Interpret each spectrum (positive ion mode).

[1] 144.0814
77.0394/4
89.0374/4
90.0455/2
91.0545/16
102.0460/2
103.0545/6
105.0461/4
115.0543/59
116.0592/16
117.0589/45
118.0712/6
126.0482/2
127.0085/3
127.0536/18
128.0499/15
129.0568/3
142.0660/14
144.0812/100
Ion formula C10H10N+; adduct and structure open. RT = 1.1 min

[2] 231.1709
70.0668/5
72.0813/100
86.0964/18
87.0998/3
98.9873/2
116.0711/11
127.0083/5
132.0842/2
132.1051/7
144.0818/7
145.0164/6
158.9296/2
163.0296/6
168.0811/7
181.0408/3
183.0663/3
[M+H]+ of C11H22N2O3; a weak lead is H-Ile-Val-OH, CCC(C)C(N)C(=O)NC(C(=O)O)C(C)C or something close to it. Likely class: Carboxylic acids and derivatives. A better scan would help confirm this. Estimated probability 0.55. RT = 1.2 min.
Structure candidates for C11H22N2O3 [M+H]+, most likely first: H-Ile-Val-OH, CCC(C)C(N)C(=O)NC(C(=O)O)C(C)C (0.10); Leucylvaline, CC(C)CC(N)C(=O)NC(C(=O)O)C(C)C (0.08); other (0.82)
Peaks: 116.0711 C5H10NO2+ loss of C6H13NO; 86.0964 C5H12N+ loss of C6H11NO3; 72.0813 C4H10N+ loss of C7H13NO3

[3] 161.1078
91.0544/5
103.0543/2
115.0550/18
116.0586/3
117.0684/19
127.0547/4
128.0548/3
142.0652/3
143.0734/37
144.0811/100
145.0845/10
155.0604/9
Likely Tryptamine, NCCc1c[nH]c2ccccc12 (C10H12N2, [M+H]+). Likely class: Indoles and derivatives. Estimated probability 0.83. RT = 1.2 min.
Structure candidates for C10H12N2 [M+H]+, most likely first: Tryptamine, NCCc1c[nH]c2ccccc12 (0.83); other (0.17)
Peaks: 144.0811 C10H10N+ loss of NH3; 143.0734 C10H9N+•; 115.0550 C9H7+ loss of CH6N2; 91.0544 C7H7+ loss of C3H6N2

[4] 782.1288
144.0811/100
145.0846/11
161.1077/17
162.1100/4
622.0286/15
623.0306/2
By mass alone: 161.1077 C10H13N2+, 144.0811 C10H10N+. No confident formula. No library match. RT = 1.2 min

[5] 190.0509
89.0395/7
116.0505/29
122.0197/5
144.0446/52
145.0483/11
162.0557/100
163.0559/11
Likely Kynurenic acid, O=C(O)c1cc(=O)c2ccccc2[nH]1 (C10H7NO3, [M+H]+). Likely class: Quinolines and derivatives. Estimated probability 0.79. RT = 1.3 min.
Structure candidates for C10H7NO3 [M+H]+, most likely first: Kynurenic acid, O=C(O)c1cc(=O)c2ccccc2[nH]1 (0.79); 8-hydroxy-2-quinolinecarboxylic acid, O=C(O)c1ccc2cccc(O)c2n1 (0.05); other (0.16)
Peaks: 162.0557 C9H8NO2+ loss of CO; 144.0446 C9H6NO+ loss of CH2O2; 116.0505 C8H6N+ loss of C2H2O3; 89.0395 C7H5+ loss of C3H3NO3

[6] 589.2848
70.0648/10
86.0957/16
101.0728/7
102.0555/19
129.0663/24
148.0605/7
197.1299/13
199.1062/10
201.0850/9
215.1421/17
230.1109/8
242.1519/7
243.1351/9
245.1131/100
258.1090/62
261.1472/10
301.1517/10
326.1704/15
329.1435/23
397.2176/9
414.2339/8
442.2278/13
Likely formula C24H40N6O11 ([M+H]+, ion C24H41N6O11+). A better scan would help confirm this. Estimated probability 0.86. RT = 1.6 min.
Peaks: 261.1472 C12H17N6O+; 258.1090 C10H16N3O5+; 245.1131 C10H17N2O5+; 215.1421 C13H17N3+•; 197.1299 C10H17N2O2+; 148.0605 C5H10NO4+; 129.0663 C5H9N2O2+; 102.0555 C4H8NO2+; 86.0957 C5H12N+; 70.0648 C4H8N+

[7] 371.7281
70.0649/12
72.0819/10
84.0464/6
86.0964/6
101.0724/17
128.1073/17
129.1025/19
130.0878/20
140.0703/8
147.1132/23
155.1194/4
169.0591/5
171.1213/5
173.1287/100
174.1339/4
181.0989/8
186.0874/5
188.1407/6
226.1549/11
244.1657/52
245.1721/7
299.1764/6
By mass alone: 147.1132 C6H15N2O2+, 86.0964 C5H12N+, 70.0649 C4H8N+. No confident formula. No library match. RT = 1.9 min

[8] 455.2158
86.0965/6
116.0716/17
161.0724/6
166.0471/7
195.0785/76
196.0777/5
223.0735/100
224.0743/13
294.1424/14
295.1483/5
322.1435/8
By mass alone: 116.0716 C5H10NO2+, 86.0965 C5H12N+. No confident formula. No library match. RT = 1.9 min

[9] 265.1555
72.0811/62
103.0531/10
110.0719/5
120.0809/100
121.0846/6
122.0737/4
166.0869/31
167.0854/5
Likely formula C14H20N2O3 ([M+H]+, ion C14H21N2O3+). Likely class: Carboxylic acids and derivatives. Estimated probability 1.00. RT = 2.0 min.
Structure candidates for C14H20N2O3 [M+H]+, most likely first: Valylphenylalanine, CC(C)C(N)C(=O)NC(Cc1ccccc1)C(=O)O (0.10); other (0.90)
Peaks: 167.0854 C13H11+ loss of CH10N2O3; 166.0869 C9H12NO2+ loss of C5H9NO; 120.0809 C8H10N+ loss of C6H11NO3; 72.0811 C4H10N+ loss of C10H11NO3

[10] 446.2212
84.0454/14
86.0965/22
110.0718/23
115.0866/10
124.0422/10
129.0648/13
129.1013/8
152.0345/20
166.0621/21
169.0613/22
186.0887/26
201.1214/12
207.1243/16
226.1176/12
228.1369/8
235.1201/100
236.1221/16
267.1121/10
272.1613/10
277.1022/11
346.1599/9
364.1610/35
By mass alone: 169.0613 C7H9N2O3+, 115.0866 C5H11N2O+, 86.0965 C5H12N+, 84.0454 C4H6NO+. Often a marker: 86.0965 (leucine or isoleucine immonium); isomers are possible. No confident formula. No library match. RT = 2.3 min

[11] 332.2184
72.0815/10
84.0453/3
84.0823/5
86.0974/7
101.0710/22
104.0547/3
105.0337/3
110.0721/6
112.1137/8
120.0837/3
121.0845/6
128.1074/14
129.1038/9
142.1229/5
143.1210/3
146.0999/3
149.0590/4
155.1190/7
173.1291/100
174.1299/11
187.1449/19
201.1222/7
Likely formula C15H29N3O5 ([M+H]+, ion C15H30N3O5+). Likely class: Carboxylic acids and derivatives. Estimated probability 0.98. RT = 2.3 min.
Structure candidates for C15H29N3O5 [M+H]+, most likely first: Thr-Val-Ile, CCC(C)C(NC(=O)C(NC(=O)C(N)C(C)O)C(C)C)C(=O)O (0.19); Thr-Val-Leu, CC(C)CC(NC(=O)C(NC(=O)C(N)C(C)O)C(C)C)C(=O)O (0.17); other (0.64)
Peaks: 187.1449 C9H19N2O2+ loss of C6H11NO3; 173.1291 C8H17N2O2+ loss of C7H13NO3; 155.1190 C8H15N2O+ loss of C7H15NO4; 142.1229 C8H16NO+ loss of C7H14N2O4; 128.1074 C7H14NO+; 110.0721 C5H8N3+; 101.0710 C4H9N2O+; 86.0974 C5H12N+; 72.0815 C4H10N+

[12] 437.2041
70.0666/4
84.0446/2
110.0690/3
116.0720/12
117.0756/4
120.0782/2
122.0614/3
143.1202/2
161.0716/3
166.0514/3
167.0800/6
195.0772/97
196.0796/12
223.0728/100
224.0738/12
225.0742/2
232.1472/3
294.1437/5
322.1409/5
Best ion formula, uncertain: C20H29N4O7+. Estimated probability 0.58. RT = 2.5 min.
Peaks: 322.1409 C15H20N3O5+ loss of C5H9NO2; 223.0728 C10H11N2O4+; 195.0772 C9H11N2O3+; 116.0720 C5H10NO2+

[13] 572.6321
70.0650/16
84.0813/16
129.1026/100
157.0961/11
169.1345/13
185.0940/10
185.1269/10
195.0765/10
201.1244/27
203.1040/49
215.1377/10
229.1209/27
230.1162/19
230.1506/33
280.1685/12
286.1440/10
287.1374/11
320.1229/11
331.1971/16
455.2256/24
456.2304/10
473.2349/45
By mass alone: 169.1345 C9H17N2O+, 84.0813 C5H10N+, 70.0650 C4H8N+. Often a marker: 84.0813 (lysine or pipecolate immonium), 70.0650 (proline immonium); isomers are possible. No confident formula. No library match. RT = 2.5 min

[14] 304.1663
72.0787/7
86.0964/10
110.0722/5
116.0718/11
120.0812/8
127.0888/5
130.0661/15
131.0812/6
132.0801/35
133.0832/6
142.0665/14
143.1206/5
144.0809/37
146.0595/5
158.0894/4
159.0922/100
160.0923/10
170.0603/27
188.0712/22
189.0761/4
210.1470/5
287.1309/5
[M+H]+ of C16H21N3O3; probably tryptophylvaline, CC(C)C(NC(=O)C(N)Cc1c[nH]c2ccccc12)C(=O)O or a near isomer. Likely class: Carboxylic acids and derivatives. Estimated probability 0.70. RT = 2.5 min.
Structure candidates for C16H21N3O3 [M+H]+, most likely first: tryptophylvaline, CC(C)C(NC(=O)C(N)Cc1c[nH]c2ccccc12)C(=O)O (0.70); other (0.30)
Peaks: 188.0712 C11H10NO2+ loss of C5H12N2O; 170.0603 C11H8NO+ loss of C5H14N2O2; 159.0922 C10H11N2+ loss of C6H11NO3; 144.0809 C10H10N+ loss of C6H12N2O3; 142.0665 C10H8N+ loss of C6H14N2O3; 131.0812 C5H11N2O2+ loss of C11H11NO; 130.0661 C9H8N+ loss of C7H14N2O3; 120.0812 C8H10N+ loss of C8H12N2O3; 116.0718 C5H10NO2+ loss of C11H12N2O; 110.0722 C5H8N3+ loss of C11H14O3; 86.0964 C5H12N+

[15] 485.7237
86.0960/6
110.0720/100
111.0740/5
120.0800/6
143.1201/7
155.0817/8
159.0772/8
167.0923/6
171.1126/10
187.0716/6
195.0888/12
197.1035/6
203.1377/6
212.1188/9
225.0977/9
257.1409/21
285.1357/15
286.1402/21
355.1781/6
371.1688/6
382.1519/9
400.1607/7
By mass alone: 159.0772 C6H11N2O3+, 86.0960 C5H12N+. No confident formula. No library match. RT = 2.6 min

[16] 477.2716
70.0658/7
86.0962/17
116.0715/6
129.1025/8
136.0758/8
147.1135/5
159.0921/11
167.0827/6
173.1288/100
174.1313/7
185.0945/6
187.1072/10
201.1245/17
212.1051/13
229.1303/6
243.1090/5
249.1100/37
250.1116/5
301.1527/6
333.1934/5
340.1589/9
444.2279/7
Likely formula C24H36N4O6 ([M+H]+, ion C24H37N4O6+). A better scan would help confirm this. Estimated probability 0.93. RT = 2.8 min.
Structure candidates for C24H36N4O6 [M+H]+, most likely first: CC(C)C(N)C(=O)NC(C(=O)NC(Cc1ccc(O)cc1)C(=O)N1CCCC1C(=O)O)C(C)C (in silico) (0.19); other (0.81)
Peaks: 333.1934 C17H25N4O3+ loss of C7H12O3; 301.1527 C12H21N4O5+ loss of C12H16O; 249.1100 C9H17N2O6+; 243.1090 C9H15N4O4+; 229.1303 C9H17N4O3+; 212.1051 C11H16O4+•; 201.1245 C9H17N2O3+; 173.1288 C8H17N2O2+; 167.0827 C8H11N2O2+; 159.0921 C10H11N2+; 147.1135 C6H15N2O2+; 136.0758 C8H10NO+; 129.1025 C6H13N2O+; 116.0715 C5H10NO2+; 86.0962 C5H12N+; 70.0658 C4H8N+

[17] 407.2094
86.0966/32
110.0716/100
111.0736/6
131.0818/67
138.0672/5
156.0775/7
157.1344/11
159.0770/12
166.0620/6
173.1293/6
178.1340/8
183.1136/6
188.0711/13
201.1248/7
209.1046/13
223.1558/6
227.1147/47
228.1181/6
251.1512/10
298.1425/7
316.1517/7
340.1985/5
By mass alone: 159.0770 C6H11N2O3+, 157.1344 C8H17N2O+, 131.0818 C5H11N2O2+, 110.0716 C5H8N3+, 86.0966 C5H12N+. Often a marker: 110.0716 (histidine immonium), 86.0966 (leucine or isoleucine immonium); isomers are possible. Formula candidates: C23H27N4O3+ 0.09. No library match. RT = 3.0 min

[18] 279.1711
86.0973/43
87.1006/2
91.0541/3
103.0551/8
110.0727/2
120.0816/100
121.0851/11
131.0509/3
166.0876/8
[M+H]+ of C15H22N2O3; a weak lead is H-Phe-Leu-OH, CC(C)CC(NC(=O)C(N)Cc1ccccc1)C(=O)O or something close to it. Likely class: Carboxylic acids and derivatives. Estimated probability 0.54. RT = 3.0 min.
Peaks: 166.0876 C9H12NO2+ loss of C6H11NO; 120.0816 C8H10N+ loss of C7H13NO3; 103.0551 C8H7+ loss of C7H16N2O3; 86.0973 C5H12N+ loss of C10H11NO3

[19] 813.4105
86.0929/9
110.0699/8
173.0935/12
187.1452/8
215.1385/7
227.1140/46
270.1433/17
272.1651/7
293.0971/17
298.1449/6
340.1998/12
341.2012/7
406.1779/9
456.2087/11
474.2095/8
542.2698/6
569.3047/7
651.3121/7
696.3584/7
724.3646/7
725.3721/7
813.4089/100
Likely formula C34H56N10O13 ([M+H]+, ion C34H57N10O13+). Likely class: Polypeptides. A better scan would help confirm this. Estimated probability 0.82. RT = 3.0 min.
Peaks: 813.4089 C34H57N10O13+ (precursor); 724.3646 C31H50N9O11+ loss of C3H7NO2; 298.1449 C18H20NO3+; 272.1651 C17H22NO2+; 187.1452 C9H19N2O2+; 173.0935 C7H13N2O3+

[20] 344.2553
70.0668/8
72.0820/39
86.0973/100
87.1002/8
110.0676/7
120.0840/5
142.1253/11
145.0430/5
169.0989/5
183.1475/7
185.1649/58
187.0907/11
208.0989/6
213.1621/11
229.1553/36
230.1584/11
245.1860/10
Ion formula C17H34N3O4+; adduct and structure open. A better scan would help confirm this. Estimated probability 0.92. RT = 3.1 min.
Structure candidates for C17H33N3O4 [M+H]+, most likely first: Leu-Ile-Val, CCC(C)C(NC(=O)C(N)CC(C)C)C(=O)NC(C(=O)O)C(C)C (0.07); Ile-Ile-Val, CCC(C)C(N)C(=O)NC(C(=O)NC(C(=O)O)C(C)C)C(C)CC (0.06); Leu-Val-Ile, CCC(C)C(NC(=O)C(NC(=O)C(N)CC(C)C)C(C)C)C(=O)O (0.06); other (0.81)
Peaks: 245.1860 C12H25N2O3+ loss of C5H9NO; 229.1553 C11H21N2O3+ loss of C6H13NO; 185.1649 C10H21N2O+ loss of C7H13NO3; 86.0973 C5H12N+; 72.0820 C4H10N+

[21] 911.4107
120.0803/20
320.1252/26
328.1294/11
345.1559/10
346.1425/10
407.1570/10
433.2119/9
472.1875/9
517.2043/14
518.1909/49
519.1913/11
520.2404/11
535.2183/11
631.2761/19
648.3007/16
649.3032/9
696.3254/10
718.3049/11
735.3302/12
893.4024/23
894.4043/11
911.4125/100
Best ion formula, uncertain: C38H59N10O16+. Estimated probability 0.69. RT = 3.1 min.
Peaks: 911.4125 C38H59N10O16+ (precursor); 893.4024 C38H57N10O15+ loss of H2O; 120.0803 C8H10N+

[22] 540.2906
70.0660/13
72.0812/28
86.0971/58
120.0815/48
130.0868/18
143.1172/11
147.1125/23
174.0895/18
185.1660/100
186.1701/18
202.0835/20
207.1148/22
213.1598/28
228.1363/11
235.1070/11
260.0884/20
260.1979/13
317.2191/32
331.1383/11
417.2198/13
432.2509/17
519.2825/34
By mass alone: 147.1125 C6H15N2O2+, 130.0868 C6H12NO2+, 120.0815 C8H10N+, 86.0971 C5H12N+, 72.0812 C4H10N+, 70.0660 C4H8N+. Often a marker: 120.0815 (phenylalanine immonium); isomers are possible. No confident formula. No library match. RT = 3.1 min

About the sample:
Organism or sample type: Acinonyx jubatus
Instrument: maXis
Preparation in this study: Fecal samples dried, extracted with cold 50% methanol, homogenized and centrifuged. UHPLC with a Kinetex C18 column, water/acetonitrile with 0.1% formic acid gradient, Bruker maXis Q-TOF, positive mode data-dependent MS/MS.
Extract: 50% methanol
Method: C18 UHPLC, maXis Q-TOF, positive mode
Material: feces
Treatment: beef-only diet
Study: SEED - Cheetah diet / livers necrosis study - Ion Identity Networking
